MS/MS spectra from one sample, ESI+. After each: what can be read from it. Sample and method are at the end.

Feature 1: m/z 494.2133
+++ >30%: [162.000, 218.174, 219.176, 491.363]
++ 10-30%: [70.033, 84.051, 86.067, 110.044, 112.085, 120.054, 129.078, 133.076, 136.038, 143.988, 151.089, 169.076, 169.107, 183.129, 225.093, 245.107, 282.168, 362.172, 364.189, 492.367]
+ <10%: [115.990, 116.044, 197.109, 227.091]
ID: Low-mass fragments fit 133.076 C8H9N2+. Observed at 2.8 min.

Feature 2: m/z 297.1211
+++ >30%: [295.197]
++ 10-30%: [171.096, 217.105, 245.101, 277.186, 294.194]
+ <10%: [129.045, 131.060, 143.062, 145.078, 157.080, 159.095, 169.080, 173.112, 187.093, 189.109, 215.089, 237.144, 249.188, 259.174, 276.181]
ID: Low-mass fragments fit 131.060 C8H7N2+, 129.045 C8H5N2+. Observed at 3.0 min.

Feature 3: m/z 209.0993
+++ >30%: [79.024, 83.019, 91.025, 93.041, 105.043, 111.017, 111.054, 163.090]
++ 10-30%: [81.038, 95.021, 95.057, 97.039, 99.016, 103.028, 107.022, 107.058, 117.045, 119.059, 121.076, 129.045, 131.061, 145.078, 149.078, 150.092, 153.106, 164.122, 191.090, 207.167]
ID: Mass differences fit C2H4O2 to 149.078. Observed at 3.3 min.

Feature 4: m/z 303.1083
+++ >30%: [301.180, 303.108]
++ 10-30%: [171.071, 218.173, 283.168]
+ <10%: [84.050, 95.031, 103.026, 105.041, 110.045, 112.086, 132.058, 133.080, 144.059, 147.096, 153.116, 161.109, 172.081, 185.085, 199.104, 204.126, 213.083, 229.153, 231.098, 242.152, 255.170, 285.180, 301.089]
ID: Not annotated. Observed at 3.4 min.

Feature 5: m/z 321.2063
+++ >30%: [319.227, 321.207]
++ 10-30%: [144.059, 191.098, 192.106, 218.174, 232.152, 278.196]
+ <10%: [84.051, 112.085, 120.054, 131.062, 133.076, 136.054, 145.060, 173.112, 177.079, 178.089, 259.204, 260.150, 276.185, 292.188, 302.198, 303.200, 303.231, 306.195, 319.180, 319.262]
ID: Ion formula probably C19H29O4+. This spectrum alone may not be enough to confirm it. Much of the strong signal is not assigned to this ion. Observed at 3.4 min.

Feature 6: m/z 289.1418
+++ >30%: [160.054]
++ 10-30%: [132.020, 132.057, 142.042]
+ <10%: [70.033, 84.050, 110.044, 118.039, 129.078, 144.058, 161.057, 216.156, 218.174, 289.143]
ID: Ion formula probably C15H22NaO4+. Much of the strong signal is not assigned to this ion. Observed at 2.5 min.

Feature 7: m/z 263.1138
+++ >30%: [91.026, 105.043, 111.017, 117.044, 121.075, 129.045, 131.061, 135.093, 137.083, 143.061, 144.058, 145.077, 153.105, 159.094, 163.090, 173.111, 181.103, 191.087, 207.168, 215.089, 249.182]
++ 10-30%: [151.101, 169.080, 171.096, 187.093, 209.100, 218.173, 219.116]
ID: Low-mass fragments fit 131.061 C8H7N2+, 129.045 C8H5N2+, 121.075 C7H9N2+. Observed at 3.2 min.

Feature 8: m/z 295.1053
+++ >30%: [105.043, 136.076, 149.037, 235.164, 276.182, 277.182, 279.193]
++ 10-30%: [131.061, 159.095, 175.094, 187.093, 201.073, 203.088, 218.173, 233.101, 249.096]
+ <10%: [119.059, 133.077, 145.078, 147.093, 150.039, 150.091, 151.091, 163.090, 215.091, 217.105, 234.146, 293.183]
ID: Unknown. Observed at 3.1 min.

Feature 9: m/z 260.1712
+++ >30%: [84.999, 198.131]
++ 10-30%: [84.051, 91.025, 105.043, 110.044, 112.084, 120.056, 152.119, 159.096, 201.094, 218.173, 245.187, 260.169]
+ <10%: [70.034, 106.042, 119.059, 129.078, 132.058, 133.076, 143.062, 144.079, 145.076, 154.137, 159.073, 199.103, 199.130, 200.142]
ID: Not annotated. Observed at 2.7 min.

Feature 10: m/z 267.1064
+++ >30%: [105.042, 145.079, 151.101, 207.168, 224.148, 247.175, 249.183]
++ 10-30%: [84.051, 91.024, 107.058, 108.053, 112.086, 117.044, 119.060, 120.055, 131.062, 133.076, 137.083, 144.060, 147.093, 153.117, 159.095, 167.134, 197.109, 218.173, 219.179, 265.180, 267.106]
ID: Low-mass fragments fit 120.055 C6H6N3+, 117.044 C7H5N2+. Observed at 3.3 min.

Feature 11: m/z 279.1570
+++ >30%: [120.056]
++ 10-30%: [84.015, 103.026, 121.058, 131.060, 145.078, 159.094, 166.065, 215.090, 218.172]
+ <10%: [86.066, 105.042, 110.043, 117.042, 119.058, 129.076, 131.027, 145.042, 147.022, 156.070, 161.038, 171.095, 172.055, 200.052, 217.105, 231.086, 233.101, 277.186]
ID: Low-mass fragments fit 131.060 C8H7N2+, 120.056 C6H6N3+. Observed at 2.7 min.

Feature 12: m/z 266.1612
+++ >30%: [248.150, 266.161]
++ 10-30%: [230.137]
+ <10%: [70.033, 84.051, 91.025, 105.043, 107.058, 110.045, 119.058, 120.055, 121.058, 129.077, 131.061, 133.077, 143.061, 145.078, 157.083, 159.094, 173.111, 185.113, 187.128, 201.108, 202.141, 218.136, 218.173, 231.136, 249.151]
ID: Ranked ion formulas (unconfirmed): C11H24NO6+ (23% of fragment height). Mass differences fit H2O to 248.150. Low-mass fragments fit 120.055 C6H6N3+. Observed at 2.5 min.

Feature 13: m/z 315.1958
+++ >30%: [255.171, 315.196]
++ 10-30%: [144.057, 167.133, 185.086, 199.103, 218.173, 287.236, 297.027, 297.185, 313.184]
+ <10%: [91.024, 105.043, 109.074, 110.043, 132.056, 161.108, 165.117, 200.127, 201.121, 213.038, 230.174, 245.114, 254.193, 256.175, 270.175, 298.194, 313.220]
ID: Ion formula probably C20H27O3+. Observed at 3.6 min.

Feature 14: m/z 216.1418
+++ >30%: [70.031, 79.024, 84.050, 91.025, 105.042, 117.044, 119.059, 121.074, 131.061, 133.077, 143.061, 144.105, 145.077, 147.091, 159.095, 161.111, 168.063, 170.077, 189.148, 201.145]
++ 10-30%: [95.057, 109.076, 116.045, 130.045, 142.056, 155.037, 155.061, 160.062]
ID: Not annotated. Observed at 2.7 min.

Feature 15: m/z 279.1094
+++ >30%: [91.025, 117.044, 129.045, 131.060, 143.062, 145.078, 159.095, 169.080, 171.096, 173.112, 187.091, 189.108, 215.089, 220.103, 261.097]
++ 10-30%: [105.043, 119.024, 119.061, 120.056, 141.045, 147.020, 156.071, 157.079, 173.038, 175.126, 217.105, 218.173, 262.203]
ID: Low-mass fragments fit 141.045 C9H5N2+, 131.060 C8H7N2+, 129.045 C8H5N2+, 119.061 C7H7N2+. Observed at 2.9 min.

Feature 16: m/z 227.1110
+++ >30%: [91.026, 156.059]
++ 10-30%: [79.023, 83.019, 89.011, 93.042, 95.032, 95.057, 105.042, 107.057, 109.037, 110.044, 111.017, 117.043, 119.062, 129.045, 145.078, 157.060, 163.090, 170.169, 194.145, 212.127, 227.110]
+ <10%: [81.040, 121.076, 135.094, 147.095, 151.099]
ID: No confident match or formula. Observed at 3.3 min.

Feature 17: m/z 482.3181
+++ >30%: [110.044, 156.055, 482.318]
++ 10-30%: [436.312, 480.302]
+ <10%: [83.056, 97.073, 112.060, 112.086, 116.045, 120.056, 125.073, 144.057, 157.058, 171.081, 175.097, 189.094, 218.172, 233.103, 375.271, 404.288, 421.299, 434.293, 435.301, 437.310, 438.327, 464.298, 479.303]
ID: Mass differences fit CO2 to 438.327, CH2O2 to 436.312. Low-mass fragments fit 156.055 C9H6N3+, 112.086 C5H10N3+. Observed at 3.5 min.

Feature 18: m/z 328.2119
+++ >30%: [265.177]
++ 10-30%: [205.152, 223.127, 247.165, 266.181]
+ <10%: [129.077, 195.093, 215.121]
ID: Ion formula probably C17H30NO5+. Observed at 2.6 min.

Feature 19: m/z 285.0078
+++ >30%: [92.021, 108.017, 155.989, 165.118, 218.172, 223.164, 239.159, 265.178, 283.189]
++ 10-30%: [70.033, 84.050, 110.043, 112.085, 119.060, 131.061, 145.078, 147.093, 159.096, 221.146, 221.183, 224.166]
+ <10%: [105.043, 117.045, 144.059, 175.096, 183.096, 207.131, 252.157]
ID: Unassigned. Observed at 2.8 min.

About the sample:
Sample origin: Cortinarius albogfragrans
MS platform: impact HD
Study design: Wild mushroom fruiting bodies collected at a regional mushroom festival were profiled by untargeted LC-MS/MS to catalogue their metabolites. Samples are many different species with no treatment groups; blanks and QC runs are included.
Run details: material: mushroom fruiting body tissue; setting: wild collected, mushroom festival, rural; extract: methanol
Project: Mount Pisgah Mushrooms 2019 Samples
